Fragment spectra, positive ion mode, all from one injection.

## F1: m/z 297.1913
{87.0443, 14%} C4H7O2+ | {88.0477, 4%} | {89.0600, 100%} C4H9O2+ | {90.0633, 5%} | {95.0493, 3%} | {103.0392, 33%} C4H7O3+ | {103.0756, 99%} C5H11O2+ | {104.0425, 10%} | {107.0705, 3%} | {131.0707, 7%} C6H11O3+ | {132.0737, 4%} | {133.0862, 39%} | {145.1015, 3%} | {147.0655, 3%} | {147.1018, 18%} C7H15O3+ | {159.0806, 3%} | {161.0966, 3%} | {163.0755, 3%} | {173.0960, 3%} | {176.0995, 3%} | {177.0910, 3%} | {177.1124, 8%} C8H17O4+ | {178.1150, 3%} | {191.1069, 3%} | {205.0859, 3%} | {215.1064, 3%} | {219.0999, 3%} | {233.0797, 3%} | {233.1160, 5%} | {234.1135, 3%} | {261.1140, 3%} | {270.1635, 4%} | {279.1306, 6%} | {280.1179, 5%} | {280.1480, 8%} | {297.1900, 4%} C13H29O7+ precursor
-> Tentatively hexaethylene glycol monomethyl ether, COCCOCCOCCOCCOCCOCCO (C13H28O7, [M+H]+). Class: Organooxygen compounds. Retention 3.7 min.
Chance of each structure for C13H28O7 [M+H]+: hexaethylene glycol monomethyl ether, COCCOCCOCCOCCOCCOCCO (0.53) | not listed (0.47)

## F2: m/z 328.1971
{87.0443, 36%} C4H7O2+ | {89.0599, 100%} C4H9O2+ | {90.0632, 2%} | {103.0756, 2%} | {107.0705, 2%} | {117.0549, 4%} | {131.0706, 9%} C6H11O3+ | {133.0862, 64%} | {134.0893, 2%} | {177.1125, 19%} C8H17O4+ | {195.1229, 4%} C8H19O5+ | {205.1072, 5%} | {219.1231, 19%} C10H19O5+ | {237.1336, 9%} C10H21O6+ (loss of C3H9NO2) | {239.1496, 4%} | {283.1757, 54%} C12H27O7+ (loss of CH3NO) | {310.1296, 3%} | {311.1712, 10%} C13H27O8+ (loss of NH3)
-> Tentatively O=COCCOCCOCCOCCOCCOCCO (C13H26O8, [M+NH4]+). Retention 3.7 min.
Chance of each structure for C13H26O8 [M+NH4]+: O=COCCOCCOCCOCCOCCOCCO (0.69) | not listed (0.31)

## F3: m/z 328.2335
{87.0443, 37%} C4H7O2+ | {89.0599, 100%} C4H9O2+ | {90.0632, 3%} | {103.0757, 3%} | {107.0704, 3%} | {117.0549, 4%} | {131.0705, 9%} C6H11O3+ | {133.0861, 62%} | {134.0895, 2%} | {177.1125, 20%} C8H17O4+ | {195.1230, 4%} | {205.1071, 5%} | {219.1230, 17%} | {224.0922, 2%} | {237.1336, 9%} | {239.1494, 4%} | {283.1757, 49%} C12H27O7+ (loss of C2H7N) | {292.1192, 2%} | {293.1029, 2%} | {310.1291, 3%} | {311.1715, 9%} | {328.2338, 3%} C14H34NO7+ precursor
-> Tentatively CCOCCOCCOCCOCCOCCOCCO (C14H30O7, [M+NH4]+). Class: Organooxygen compounds. Retention 3.7 min.
Chance of each structure for C14H30O7 [M+NH4]+: CCOCCOCCOCCOCCOCCOCCO (0.59) | not listed (0.41)

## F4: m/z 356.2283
{87.0443, 4%} C4H7O2+ | {89.0599, 72%} C4H9O2+ | {99.0442, 23%} C5H7O2+ | {101.0235, 4%} C4H5O3+ | {101.0599, 33%} C5H9O2+ | {107.0704, 2%} | {133.0862, 54%} | {145.0498, 100%} C6H9O4+ | {145.0862, 40%} C7H13O3+ | {151.0967, 2%} | {177.1125, 11%} C8H17O4+ | {189.0761, 14%} C8H13O5+ | {189.1122, 7%} C9H17O4+ | {195.1230, 6%} C8H19O5+ | {221.1389, 2%} | {233.1022, 12%} | {239.1494, 18%} C10H23O6+ | {277.1290, 2%} | {278.1028, 3%} | {321.1564, 14%} | {338.1246, 3%} | {339.1649, 4%} | {339.2019, 34%} C15H31O8+ (loss of NH3) | {356.2331, 3%}
-> Tentatively CCOC(=O)CCOCCOCCOCCOCCOCCO (C15H30O8, [M+NH4]+). Retention 3.7 min.
Chance of each structure for C15H30O8 [M+NH4]+: CCOC(=O)CCOCCOCCOCCOCCOCCO (0.52) | not listed (0.48)

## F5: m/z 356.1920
{87.0442, 6%} C4H7O2+ | {89.0599, 76%} C4H9O2+ | {99.0442, 22%} C5H7O2+ | {101.0235, 4%} | {101.0599, 27%} C5H9O2+ | {103.0393, 3%} | {107.0705, 2%} | {117.0549, 9%} C5H9O3+ | {131.0704, 2%} | {133.0861, 55%} | {145.0498, 100%} C6H9O4+ | {145.0862, 46%} C7H13O3+ | {151.0966, 3%} | {177.1124, 14%} C8H17O4+ | {189.0761, 14%} C8H13O5+ | {189.1122, 7%} C9H17O4+ | {195.1230, 6%} C8H19O5+ | {221.1384, 2%} | {233.1019, 12%} | {239.1494, 18%} C10H23O6+ | {277.1295, 2%} | {278.1032, 3%} | {292.1200, 2%} | {303.1234, 3%} | {311.1706, 3%} | {320.1137, 2%} | {321.0965, 3%} | {321.1578, 14%} | {338.1252, 5%} | {338.1602, 2%} | {339.1087, 2%} | {339.1649, 3%} | {339.2019, 38%}
-> Best ion formula, uncertain: C14H30NO9+. Retention 3.7 min.

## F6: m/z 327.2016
{87.0443, 4%} C4H7O2+ | {89.0599, 100%} C4H9O2+ | {107.0704, 3%} | {133.0862, 57%} | {175.1111, 2%} | {177.1130, 11%} C8H17O4+ | {182.0500, 2%} | {189.0913, 3%} | {203.1066, 3%} | {208.0292, 3%} | {217.0864, 3%} | {217.1219, 2%} | {245.0811, 2%} | {245.1177, 3%} | {263.0906, 3%} | {263.1288, 2%} | {283.1760, 2%} | {291.1240, 3%} | {309.0992, 3%} | {309.1442, 3%} | {327.2034, 11%} C14H31O8+ precursor
-> Likely heptaethylene glycol, OCCOCCOCCOCCOCCOCCOCCO or a close isomer (C14H30O8, [M+H]+). Retention 3.7 min.
Chance of each structure for C14H30O8 [M+H]+: heptaethylene glycol, OCCOCCOCCOCCOCCOCCOCCO (0.14) | not listed (0.86)

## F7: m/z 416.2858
{87.0443, 26%} C4H7O2+ | {89.0599, 36%} C4H9O2+ | {103.0391, 100%} C4H7O3+ | {103.0754, 6%} C5H11O2+ | {107.0705, 3%} | {119.0706, 2%} | {121.0861, 5%} C5H13O3+ | {131.0705, 8%} C6H11O3+ | {133.0861, 31%} | {147.0654, 15%} C6H11O4+ | {161.0448, 2%} | {163.0968, 12%} C7H15O4+ | {177.1125, 7%} C8H17O4+ | {191.0917, 18%} C8H15O5+ | {205.0710, 9%} C8H13O6+ | {207.1230, 6%} C9H19O5+ | {209.1023, 5%} C8H17O6+ | {235.1180, 10%} | {249.0971, 4%} | {341.1809, 2%} | {371.2284, 6%} C16H35O9+ (loss of C2H7N) | {381.1181, 2%} | {399.1868, 7%}
-> C18H42NO9+; most likely C18H38O9 as [M+NH4]+. No structure assigned. Class: Organooxygen compounds. Retention 3.7 min.

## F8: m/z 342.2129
{86.0967, 17%} C5H12N+ | {87.0443, 100%} C4H7O2+ | {89.0600, 26%} C4H9O2+ | {103.0392, 13%} C4H7O3+ | {113.0598, 5%} C6H9O2+ | {116.0709, 16%} C5H10NO2+ | {117.0548, 34%} C5H9O3+ | {131.0705, 10%} C6H11O3+ | {133.0862, 16%} | {161.0965, 5%} C11H13O+ | {163.0967, 4%} C7H15O4+ | {173.0966, 4%} C12H13O+ | {175.0970, 27%} C8H15O4+ | {191.0914, 5%} | {199.1805, 8%} | {214.1443, 7%} C11H20NO3+ | {227.1765, 5%} | {232.1000, 5%} | {239.1496, 6%} C10H23O6+ | {256.1909, 21%} | {261.1124, 9%} | {263.1503, 7%} C12H23O6+ (loss of C2H9NO2) | {264.0870, 5%} | {274.2022, 10%} | {278.1039, 8%} | {278.1412, 5%} | {279.1240, 7%} | {289.1078, 10%} | {296.1154, 6%} | {296.1506, 4%} | {306.1033, 8%} | {306.1303, 7%} | {307.1183, 18%} | {324.1093, 12%} | {324.1458, 14%} | {325.1309, 12%}
-> Best ion formula, uncertain: C14H32NO8+. Retention 3.8 min.
Chance of each structure for C14H28O8 [M+NH4]+: formylmethyl hexaethylene glycol, O=CCOCCOCCOCCOCCOCCOCCO (0.29) | not listed (0.71)

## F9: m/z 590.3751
{84.0810, 2%} C5H10N+ | {86.0966, 1%} | {88.0760, 1%} C4H10NO+ | {89.0599, 5%} C4H9O2+ | {96.0809, 1%} | {114.0916, 27%} C6H12NO+ | {132.1022, 4%} C6H14NO2+ | {133.0859, 1%} | {158.1182, 1%} | {176.1284, 4%} C8H18NO3+ | {202.1445, 1%} | {220.1548, 12%} C10H22NO4+ | {264.1810, 8%} C12H26NO5+ | {308.2072, 7%} C14H30NO6+ | {352.2334, 6%} C16H34NO7+ | {396.2598, 5%} C18H38NO8+ | {440.2862, 4%} C20H42NO9+ | {484.3131, 1%} | {590.3758, 100%} C26H56NO13+ precursor
-> Best ion formula, uncertain: C26H56NO13+. Retention 3.8 min.
Chance of each structure for C26H55NO13 [M+H]+: OCCOCCOCCOCCOCCOCCNCCOCCOCCOCCOCCOCCOCCO (0.06) | NCCOCCOCCOCCOCCOCCOCCOCCOCCOCCOCCOCCOCCO (0.05) | not listed (0.89)

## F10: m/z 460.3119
{87.0443, 5%} C4H7O2+ | {89.0599, 100%} C4H9O2+ | {131.0703, 3%} | {133.0861, 85%} | {177.1125, 30%} C8H17O4+ | {221.1389, 6%} C10H21O5+ | {283.1758, 3%} | {327.2017, 3%} | {371.2283, 3%} | {415.2544, 34%} C18H39O10+ (loss of C2H7N) | {460.3124, 11%} C20H46NO10+ precursor
-> Tentatively PEG-10EO, CCOCCOCCOCCOCCOCCOCCOCCOCCOCCO (C20H42O10, [M+NH4]+). Class: Organooxygen compounds. Retention 3.8 min.
Chance of each structure for C20H42O10 [M+NH4]+: PEG-10EO, CCOCCOCCOCCOCCOCCOCCOCCOCCOCCO (0.55) | not listed (0.45)

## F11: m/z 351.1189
{87.0442, 4%} C4H7O2+ | {157.1015, 2%} C12H13+ | {159.0808, 2%} C11H11O+ | {164.0707, 2%} C9H10NO2+ | {173.0959, 2%} C12H13O+ | {194.0812, 3%} C10H12NO3+ | {197.0964, 2%} C14H13O+ | {199.1121, 3%} C14H15O+ | {203.1065, 2%} C13H15O2+ | {213.0908, 2%} C14H13O2+ | {215.1069, 2%} C14H15O2+ | {227.1068, 3%} C15H15O2+ | {240.0870, 6%} C11H14NO5+ | {241.0969, 12%} C14H13N2O2+ | {241.1225, 3%} | {244.0972, 5%} C14H14NO3+ | {245.0916, 5%} C13H13N2O3+ | {245.1181, 3%} C15H17O3+ | {259.1094, 19%} | {259.1342, 3%} | {269.1177, 3%} | {277.1189, 15%} C14H17N2O4+ (loss of C2H2O3) | {287.1017, 15%} | {287.1298, 4%} | {289.1175, 5%} | {290.1033, 8%} C15H16NO5+ (loss of CH3NO2) | {291.0974, 9%} C14H15N2O5+ (loss of C2H4O2) | {305.1122, 15%} | {305.1437, 3%} | {315.1262, 4%} | {316.0818, 4%} C16H14NO6+ (loss of H2O + NH3) | {319.1292, 3%} | {323.1243, 12%} C15H19N2O6+ (loss of CO) | {333.1048, 6%} | {333.1402, 10%} | {351.1184, 100%} C16H19N2O7+ precursor
-> Best ion formula, uncertain: C16H19N2O7+. Retention 3.8 min.

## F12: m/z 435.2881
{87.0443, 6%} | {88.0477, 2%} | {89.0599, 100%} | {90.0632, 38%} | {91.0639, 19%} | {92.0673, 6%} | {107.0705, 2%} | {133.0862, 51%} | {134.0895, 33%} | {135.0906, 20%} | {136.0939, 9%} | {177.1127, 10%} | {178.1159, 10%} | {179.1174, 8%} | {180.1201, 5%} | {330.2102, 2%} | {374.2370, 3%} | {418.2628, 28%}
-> Precursor loses NH3 to 418.2628. By mass alone: 89.0599 C4H9O2+, 87.0443 C4H7O2+. Retention 3.9 min.

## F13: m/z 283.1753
{83.0494, 4%} | {89.0600, 100%} C4H9O2+ | {93.0702, 3%} | {95.0494, 4%} C6H7O+ | {99.0441, 4%} | {105.0702, 4%} | {107.0857, 4%} C8H11+ | {109.0649, 4%} C7H9O+ | {119.0857, 4%} | {121.0651, 4%} C8H9O+ | {123.0805, 4%} | {131.0858, 4%} | {133.0862, 47%} | {135.0807, 4%} C9H11O+ | {145.1016, 5%} C11H13+ | {147.0805, 4%} C10H11O+ | {149.0965, 5%} C10H13O+ | {159.0809, 4%} | {161.0965, 3%} | {163.0757, 5%} | {163.1119, 4%} | {173.0964, 6%} | {175.1119, 4%} | {177.0916, 8%} | {177.1126, 9%} C8H17O4+ | {191.1070, 8%} | {201.0915, 4%} | {205.0852, 5%} | {219.1005, 10%} | {237.1137, 5%} | {237.9867, 6%} | {247.0957, 7%} | {247.1310, 5%} | {265.1115, 7%} | {265.1503, 4%} | {283.1722, 17%}
-> Tentatively Hexaethylene glycol, OCCOCCOCCOCCOCCOCCO (C12H26O7, [M+H]+). Class: Organooxygen compounds. Retention 3.9 min.
Chance of each structure for C12H26O7 [M+H]+: Hexaethylene glycol, OCCOCCOCCOCCOCCOCCO (0.62) | not listed (0.38)

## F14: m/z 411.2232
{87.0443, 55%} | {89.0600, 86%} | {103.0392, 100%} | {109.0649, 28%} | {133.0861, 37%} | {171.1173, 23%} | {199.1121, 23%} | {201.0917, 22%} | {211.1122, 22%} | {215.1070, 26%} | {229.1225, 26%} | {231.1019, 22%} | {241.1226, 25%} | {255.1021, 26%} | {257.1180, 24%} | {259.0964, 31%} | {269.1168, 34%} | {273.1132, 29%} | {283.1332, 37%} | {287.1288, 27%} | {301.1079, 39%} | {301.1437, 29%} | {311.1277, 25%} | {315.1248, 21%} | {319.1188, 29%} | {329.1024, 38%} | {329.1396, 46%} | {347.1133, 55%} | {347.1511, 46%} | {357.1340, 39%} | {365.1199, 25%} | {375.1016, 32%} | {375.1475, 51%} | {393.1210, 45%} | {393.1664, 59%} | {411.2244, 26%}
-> Best ion formula, uncertain: C18H35O10+. Much of the strong signal is not assigned to this ion. Retention 3.9 min.

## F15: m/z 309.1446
{119.0857, 9%} C9H11+ | {124.0759, 18%} C7H10NO+ | {133.1016, 10%} | {145.1017, 10%} C11H13+ | {147.0808, 8%} C10H11O+ | {147.1171, 10%} C11H15+ | {157.1016, 12%} C12H13+ | {159.1172, 9%} C12H15+ | {161.0963, 10%} C11H13O+ | {173.0960, 11%} C12H13O+ | {175.0755, 8%} C11H11O2+ | {175.1121, 14%} C12H15O+ | {185.0963, 9%} C13H13O+ | {189.0902, 11%} | {199.1124, 10%} C14H15O+ | {201.0918, 8%} C13H13O2+ | {203.1060, 18%} | {217.0844, 10%} | {217.1215, 11%} | {218.1184, 19%} C13H16NO2+ (loss of C2H5NO3) | {227.1066, 9%} | {231.1030, 8%} C14H15O3+ (loss of CH6N2O2) | {245.0794, 8%} | {245.1194, 16%} | {246.1129, 37%} C14H16NO3+ (loss of CH5NO2) | {263.0889, 8%} | {263.1338, 13%} | {264.1233, 9%} C14H18NO4+ (loss of CH3NO) | {273.1151, 14%} | {274.1083, 11%} C15H16NO4+ (loss of H2O + NH3) | {277.1191, 12%} C14H17N2O4+ (loss of CH4O) | {291.0942, 11%} | {291.1326, 51%} | {291.1683, 11%} | {292.1172, 34%} | {309.1441, 100%} C15H21N2O5+ precursor
-> The ion is C15H21N2O5+. Retention 3.9 min.

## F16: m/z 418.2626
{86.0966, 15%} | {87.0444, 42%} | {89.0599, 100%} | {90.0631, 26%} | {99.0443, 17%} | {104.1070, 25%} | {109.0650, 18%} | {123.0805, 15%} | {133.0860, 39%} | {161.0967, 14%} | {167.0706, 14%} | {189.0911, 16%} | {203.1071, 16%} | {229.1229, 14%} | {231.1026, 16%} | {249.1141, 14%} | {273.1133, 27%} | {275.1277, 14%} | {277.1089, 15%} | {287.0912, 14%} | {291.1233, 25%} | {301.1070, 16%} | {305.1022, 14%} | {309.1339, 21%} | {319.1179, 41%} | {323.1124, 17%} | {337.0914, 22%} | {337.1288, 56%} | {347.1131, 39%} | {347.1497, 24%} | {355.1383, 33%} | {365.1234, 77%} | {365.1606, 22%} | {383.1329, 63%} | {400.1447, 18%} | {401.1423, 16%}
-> By mass alone: 123.0805 C8H11O+, 109.0650 C7H9O+, 104.1070 C5H14NO+, 99.0443 C5H7O2+, 89.0599 C4H9O2+, 87.0444 C4H7O2+, 86.0966 C5H12N+. Retention 3.9 min.

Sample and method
Source given for the study: environmental samples
Acquired on: Q Exactive
Material: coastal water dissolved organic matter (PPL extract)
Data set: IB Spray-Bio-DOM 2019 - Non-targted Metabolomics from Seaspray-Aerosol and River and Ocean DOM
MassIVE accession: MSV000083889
